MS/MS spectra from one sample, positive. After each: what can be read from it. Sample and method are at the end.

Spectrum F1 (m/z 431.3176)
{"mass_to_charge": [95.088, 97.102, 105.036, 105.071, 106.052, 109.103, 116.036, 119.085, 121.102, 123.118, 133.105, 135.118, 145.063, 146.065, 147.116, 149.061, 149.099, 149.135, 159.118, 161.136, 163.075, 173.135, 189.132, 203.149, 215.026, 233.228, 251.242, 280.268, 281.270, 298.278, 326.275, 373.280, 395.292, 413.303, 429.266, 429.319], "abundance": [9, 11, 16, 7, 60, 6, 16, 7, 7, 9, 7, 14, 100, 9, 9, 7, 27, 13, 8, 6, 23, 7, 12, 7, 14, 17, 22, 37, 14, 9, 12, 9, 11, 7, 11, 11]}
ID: Tentative composition C27H43O4+. This scan alone may not settle the call. Some main peaks are unassigned, so the spectrum may be mixed. Retention time: 391 s.

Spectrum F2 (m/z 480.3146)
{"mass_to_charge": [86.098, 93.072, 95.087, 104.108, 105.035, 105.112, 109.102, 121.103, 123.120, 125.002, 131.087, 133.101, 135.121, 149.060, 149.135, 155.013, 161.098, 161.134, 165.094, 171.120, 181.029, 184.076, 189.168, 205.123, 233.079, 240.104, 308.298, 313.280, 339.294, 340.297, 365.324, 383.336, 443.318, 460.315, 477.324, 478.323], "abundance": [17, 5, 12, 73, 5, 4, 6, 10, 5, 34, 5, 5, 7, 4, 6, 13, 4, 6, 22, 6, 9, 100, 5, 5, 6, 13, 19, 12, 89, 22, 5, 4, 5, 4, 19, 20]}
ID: Neutral losses: C2H8NO4P to 339.294. Low-mass fragments fit 109.102 C8H13+, 104.108 C5H14NO+, 95.087 C7H11+. Retention time: 397 s.

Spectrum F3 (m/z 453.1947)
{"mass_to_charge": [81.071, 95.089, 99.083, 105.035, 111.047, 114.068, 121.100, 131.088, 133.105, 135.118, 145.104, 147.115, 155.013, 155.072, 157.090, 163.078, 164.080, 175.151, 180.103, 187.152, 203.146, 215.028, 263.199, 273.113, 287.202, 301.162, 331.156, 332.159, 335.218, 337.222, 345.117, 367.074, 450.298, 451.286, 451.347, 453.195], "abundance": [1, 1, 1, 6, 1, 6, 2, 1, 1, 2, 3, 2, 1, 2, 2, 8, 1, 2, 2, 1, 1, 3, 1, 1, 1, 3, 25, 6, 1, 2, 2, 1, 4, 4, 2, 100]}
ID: Low-mass fragments fit 135.118 C10H15+, 81.071 C6H9+. Retention time: 402 s.

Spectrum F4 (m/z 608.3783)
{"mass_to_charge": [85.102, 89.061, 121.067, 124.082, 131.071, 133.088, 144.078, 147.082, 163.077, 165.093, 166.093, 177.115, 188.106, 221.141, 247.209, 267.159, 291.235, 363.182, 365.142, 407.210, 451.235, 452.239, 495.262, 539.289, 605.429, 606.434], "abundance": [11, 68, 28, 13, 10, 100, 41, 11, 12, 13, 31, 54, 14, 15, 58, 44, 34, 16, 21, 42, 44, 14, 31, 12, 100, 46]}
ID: Low-mass fragments fit 89.061 C4H9O2+, 85.102 C6H13+. Retention time: 409 s.

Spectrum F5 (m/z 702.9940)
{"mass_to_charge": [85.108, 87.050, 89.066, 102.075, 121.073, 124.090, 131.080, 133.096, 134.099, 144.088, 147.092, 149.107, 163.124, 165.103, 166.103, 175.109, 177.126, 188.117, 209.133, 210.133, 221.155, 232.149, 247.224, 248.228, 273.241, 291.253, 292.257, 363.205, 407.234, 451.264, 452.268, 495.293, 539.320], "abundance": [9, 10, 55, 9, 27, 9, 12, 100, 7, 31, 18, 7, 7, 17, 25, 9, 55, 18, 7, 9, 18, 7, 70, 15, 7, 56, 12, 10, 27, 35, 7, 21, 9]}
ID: Low-mass fragments fit 133.096 C5H13N2O2+, 131.080 C5H11N2O2+. Retention time: 414 s.

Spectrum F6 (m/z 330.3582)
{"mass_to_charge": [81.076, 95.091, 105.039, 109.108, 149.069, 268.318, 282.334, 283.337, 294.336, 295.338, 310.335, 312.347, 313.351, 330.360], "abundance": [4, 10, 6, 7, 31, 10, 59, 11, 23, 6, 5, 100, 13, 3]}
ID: Neutral losses: H2O to 312.347, 2 H2O to 294.336. Retention time: 422 s.

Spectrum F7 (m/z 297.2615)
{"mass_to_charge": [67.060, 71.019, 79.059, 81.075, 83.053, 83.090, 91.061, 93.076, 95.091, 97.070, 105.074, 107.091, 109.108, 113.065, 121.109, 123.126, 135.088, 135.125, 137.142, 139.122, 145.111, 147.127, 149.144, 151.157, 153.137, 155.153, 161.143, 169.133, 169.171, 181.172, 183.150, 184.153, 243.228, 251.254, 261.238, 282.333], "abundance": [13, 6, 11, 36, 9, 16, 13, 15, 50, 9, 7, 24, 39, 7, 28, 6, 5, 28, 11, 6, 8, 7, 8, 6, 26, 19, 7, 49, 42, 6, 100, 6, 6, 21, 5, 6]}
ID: Neutral losses: CH2O2 to 251.254. Low-mass fragments fit 155.153 C9H19N2+. Retention time: 422 s.

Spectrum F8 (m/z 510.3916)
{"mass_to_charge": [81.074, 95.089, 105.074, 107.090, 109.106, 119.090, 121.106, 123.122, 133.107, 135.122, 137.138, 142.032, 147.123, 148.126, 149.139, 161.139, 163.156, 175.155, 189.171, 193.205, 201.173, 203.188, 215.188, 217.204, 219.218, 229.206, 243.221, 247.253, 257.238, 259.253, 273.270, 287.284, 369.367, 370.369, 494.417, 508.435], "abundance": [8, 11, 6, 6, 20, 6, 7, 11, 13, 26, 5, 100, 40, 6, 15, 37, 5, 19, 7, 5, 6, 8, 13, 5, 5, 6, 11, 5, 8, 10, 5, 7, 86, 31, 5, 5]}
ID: Low-mass fragments fit 163.156 C6H19N4O+, 161.139 C6H17N4O+, 149.139 C5H17N4O+. Retention time: 460 s.

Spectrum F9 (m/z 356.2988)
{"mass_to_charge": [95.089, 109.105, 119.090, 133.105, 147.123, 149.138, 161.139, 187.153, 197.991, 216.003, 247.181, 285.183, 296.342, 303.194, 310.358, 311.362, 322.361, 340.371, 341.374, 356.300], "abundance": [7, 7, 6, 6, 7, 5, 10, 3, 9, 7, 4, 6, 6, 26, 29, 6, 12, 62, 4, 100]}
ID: Low-mass fragments fit 161.139 C6H17N4O+, 149.138 C5H17N4O+, 147.123 C5H15N4O+. Retention time: 464 s.

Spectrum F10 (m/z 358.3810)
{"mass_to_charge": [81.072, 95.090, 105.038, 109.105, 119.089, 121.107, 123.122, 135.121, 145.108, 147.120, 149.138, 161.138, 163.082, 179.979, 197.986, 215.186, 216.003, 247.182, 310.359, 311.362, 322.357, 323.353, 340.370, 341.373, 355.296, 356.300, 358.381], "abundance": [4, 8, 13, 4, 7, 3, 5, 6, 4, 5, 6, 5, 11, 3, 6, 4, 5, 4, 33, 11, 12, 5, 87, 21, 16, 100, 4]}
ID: Neutral losses: H2O to 340.370, 2 H2O to 322.357. Low-mass fragments fit 149.138 C5H17N4O+. Retention time: 465 s.

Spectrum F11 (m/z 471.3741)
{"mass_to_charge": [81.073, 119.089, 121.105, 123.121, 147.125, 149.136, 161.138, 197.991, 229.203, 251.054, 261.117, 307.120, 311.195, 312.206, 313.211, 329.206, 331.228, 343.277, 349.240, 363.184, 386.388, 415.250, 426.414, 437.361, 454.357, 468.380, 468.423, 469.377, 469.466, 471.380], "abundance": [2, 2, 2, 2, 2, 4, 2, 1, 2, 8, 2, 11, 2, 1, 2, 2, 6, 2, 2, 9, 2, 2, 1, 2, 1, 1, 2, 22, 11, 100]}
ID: Low-mass fragments fit 161.138 C6H17N4O+, 147.125 C5H15N4O+. Retention time: 474 s.

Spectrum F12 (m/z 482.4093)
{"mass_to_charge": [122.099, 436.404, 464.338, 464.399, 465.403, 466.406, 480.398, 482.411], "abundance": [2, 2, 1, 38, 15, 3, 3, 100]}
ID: Tentative formulas, best first: C31H52N3O+ (score 0.76, explains 51%). Top candidate: [M+H]+ of C31H51N3O. Neutral losses: H2O to 464.399. Retention time: 490 s.

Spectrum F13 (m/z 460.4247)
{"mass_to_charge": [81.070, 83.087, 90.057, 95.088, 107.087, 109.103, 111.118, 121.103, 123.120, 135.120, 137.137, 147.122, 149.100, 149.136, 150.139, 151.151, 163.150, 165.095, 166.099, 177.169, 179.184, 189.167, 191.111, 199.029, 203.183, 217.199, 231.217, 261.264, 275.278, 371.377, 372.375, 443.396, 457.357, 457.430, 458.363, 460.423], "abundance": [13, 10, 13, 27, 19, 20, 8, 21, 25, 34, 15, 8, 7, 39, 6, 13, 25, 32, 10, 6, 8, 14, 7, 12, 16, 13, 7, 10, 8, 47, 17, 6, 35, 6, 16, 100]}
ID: Neutral losses: NH3 to 443.396. Low-mass fragments fit 111.118 C8H15+, 107.087 C8H11+, 83.087 C6H11+, 81.070 C6H9+. Retention time: 493 s.

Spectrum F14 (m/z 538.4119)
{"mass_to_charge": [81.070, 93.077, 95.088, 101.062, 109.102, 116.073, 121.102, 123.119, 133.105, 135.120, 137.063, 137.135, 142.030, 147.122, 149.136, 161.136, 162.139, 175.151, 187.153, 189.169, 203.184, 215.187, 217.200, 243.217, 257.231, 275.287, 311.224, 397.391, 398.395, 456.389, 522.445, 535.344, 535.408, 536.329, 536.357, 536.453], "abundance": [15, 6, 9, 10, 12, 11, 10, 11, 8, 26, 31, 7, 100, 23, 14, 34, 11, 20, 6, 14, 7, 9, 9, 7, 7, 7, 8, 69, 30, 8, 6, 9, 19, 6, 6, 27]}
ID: Neutral losses: C2H8NO4P to 397.391. Low-mass fragments fit 121.102 C9H13+, 109.102 C8H13+. Retention time: 497 s.

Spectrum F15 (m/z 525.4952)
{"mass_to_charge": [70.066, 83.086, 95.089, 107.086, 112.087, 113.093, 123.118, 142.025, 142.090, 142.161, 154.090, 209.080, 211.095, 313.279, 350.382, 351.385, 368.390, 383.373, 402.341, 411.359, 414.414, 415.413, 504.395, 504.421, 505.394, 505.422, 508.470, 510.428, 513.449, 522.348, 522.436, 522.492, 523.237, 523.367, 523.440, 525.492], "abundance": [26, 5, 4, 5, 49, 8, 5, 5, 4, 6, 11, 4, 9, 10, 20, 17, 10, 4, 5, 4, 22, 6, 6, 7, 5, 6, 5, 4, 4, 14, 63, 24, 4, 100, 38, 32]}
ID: Low-mass fragments fit 142.161 C9H20N+, 123.118 C9H15+, 107.086 C8H11+, 83.086 C6H11+, 70.066 C4H8N+. Retention time: 512 s.

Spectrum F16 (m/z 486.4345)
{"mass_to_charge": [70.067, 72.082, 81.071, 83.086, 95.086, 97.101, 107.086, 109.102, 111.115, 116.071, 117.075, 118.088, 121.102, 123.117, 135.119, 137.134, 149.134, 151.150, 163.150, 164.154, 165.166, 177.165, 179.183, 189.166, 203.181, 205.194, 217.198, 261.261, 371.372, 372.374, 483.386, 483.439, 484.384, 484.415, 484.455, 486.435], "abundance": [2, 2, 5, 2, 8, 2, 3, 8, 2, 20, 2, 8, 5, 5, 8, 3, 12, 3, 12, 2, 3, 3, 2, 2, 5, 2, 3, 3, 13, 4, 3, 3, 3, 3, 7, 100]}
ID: Tentative formulas, best first: C32H56NO2+ (score 0.22, explains 82%). Low-mass fragments fit 163.150 C12H19+, 149.134 C11H17+, 137.134 C10H17+, 123.117 C9H15+, 121.102 C9H13+, 118.088 C5H12NO2+, 116.071 C5H10NO2+, 111.115 C8H15+, 109.102 C8H13+, 97.101 C7H13+, 95.086 C7H11+, 83.086 C6H11+, 81.071 C6H9+, 72.082 C4H10N+. Retention time: 513 s.

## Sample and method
Source: Homo sapiens
Instrument: impact
Method: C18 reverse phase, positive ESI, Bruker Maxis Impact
Extract: methanol-water (1:1)
Clinical group: type 1 diabetes
Material: feces
Study: SEED Grants - - Fecal
Tags: GNPS, SEED Grants, Metabolomics, Fecal
MassIVE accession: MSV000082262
